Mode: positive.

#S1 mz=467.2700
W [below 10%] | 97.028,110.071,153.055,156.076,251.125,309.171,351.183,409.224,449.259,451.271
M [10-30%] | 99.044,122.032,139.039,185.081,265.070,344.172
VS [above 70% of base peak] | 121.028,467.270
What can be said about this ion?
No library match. Formula candidates: C22H40N2NaO7+ (92% of fragment height). RT = 2.9 min

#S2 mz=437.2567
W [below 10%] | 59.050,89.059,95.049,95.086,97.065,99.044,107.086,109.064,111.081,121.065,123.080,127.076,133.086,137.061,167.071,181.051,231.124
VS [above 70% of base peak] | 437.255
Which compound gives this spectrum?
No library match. Formula candidates: C24H37O7+ (100% of fragment height); C21H41O7S+ (100% of fragment height). By mass alone: 107.086 C8H11+, 95.086 C7H11+, 89.059 C4H9O2+, 59.050 C3H7O+. Possible markers: 89.059 (polyethylene glycol unit). RT = 2.9 min

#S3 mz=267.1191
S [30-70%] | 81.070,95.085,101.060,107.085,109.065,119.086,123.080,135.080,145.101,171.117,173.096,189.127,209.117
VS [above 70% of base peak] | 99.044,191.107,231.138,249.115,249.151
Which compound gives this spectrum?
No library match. No formula scored well. By mass alone: 95.085 C7H11+, 81.070 C6H9+. RT = 2.9 min

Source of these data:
Sample origin: Homo sapiens
MS platform: Q Exactive
Preparation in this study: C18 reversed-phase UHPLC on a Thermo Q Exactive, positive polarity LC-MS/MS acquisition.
Method: C18 RP-UHPLC, positive mode, Q Exactive
Material: feces
Data set: ONR HumanStudy
